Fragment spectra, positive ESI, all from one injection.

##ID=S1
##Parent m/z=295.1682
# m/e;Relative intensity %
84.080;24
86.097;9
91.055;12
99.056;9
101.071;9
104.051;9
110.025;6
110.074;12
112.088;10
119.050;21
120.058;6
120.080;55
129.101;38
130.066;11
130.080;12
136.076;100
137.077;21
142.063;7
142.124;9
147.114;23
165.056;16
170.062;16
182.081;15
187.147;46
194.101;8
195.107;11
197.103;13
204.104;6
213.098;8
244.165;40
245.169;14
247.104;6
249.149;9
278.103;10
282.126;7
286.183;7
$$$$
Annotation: Low-mass fragments fit 101.071 C4H9N2O+, 86.097 C5H12N+, 84.080 C5H10N+. tR 2.9 min.

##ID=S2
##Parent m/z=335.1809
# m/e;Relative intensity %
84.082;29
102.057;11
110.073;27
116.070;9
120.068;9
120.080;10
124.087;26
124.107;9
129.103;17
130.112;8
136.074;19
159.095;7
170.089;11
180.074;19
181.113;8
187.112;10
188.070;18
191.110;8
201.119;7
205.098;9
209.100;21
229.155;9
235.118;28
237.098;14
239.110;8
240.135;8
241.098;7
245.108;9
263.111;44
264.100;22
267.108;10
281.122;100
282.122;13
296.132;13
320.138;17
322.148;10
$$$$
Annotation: Low-mass fragments fit 124.087 C6H10N3+, 120.080 C8H10N+, 116.070 C5H10NO2+. tR 2.9 min.

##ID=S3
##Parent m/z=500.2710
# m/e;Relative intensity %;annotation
84.081;11;C5H10N+
86.096;12;C5H12N+
110.071;16;C5H8N3+
120.080;8;C8H10N+
129.102;100;C6H13N2O+
130.104;8;
132.103;7;
139.085;6;C7H11N2O+
143.118;7;C7H15N2O+
185.092;7;C8H13N2O3+
187.072;7;
189.122;7;
195.113;11;C10H15N2O2+
197.129;33;C10H17N2O2+
205.097;7;C11H13N2O2+
209.098;8;
213.085;10;
222.124;40;C11H16N3O2+
223.118;6;
227.102;9;C10H15N2O4+
240.134;52;C11H18N3O3+
243.134;21;C11H19N2O4+
244.092;15;C9H14N3O5+
244.138;12;
251.115;7;
257.123;6;
258.138;8;
268.136;13;
286.142;14;
351.163;21;
352.164;7;
369.176;49;C16H25N4O6+
399.233;9;
454.268;7;
498.303;27;
500.268;25;C22H38N5O8+ (precursor)
$$$$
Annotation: Tentative composition C22H38N5O8+. (p = 0.54). tR 2.9 min.

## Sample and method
Organism or sample type: Homo sapiens
MS platform: maXis
Preparation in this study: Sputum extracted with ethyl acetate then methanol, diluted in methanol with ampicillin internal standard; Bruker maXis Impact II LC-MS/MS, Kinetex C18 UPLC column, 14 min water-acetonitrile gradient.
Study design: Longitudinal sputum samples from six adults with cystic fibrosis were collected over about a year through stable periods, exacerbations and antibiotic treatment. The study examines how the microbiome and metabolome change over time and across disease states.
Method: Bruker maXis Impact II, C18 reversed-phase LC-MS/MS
Extract: ethyl acetate and methanol
Clinical group: cystic fibrosis
Material: sputum
Data set: Longitudinal CF Sputum Samples
Accession: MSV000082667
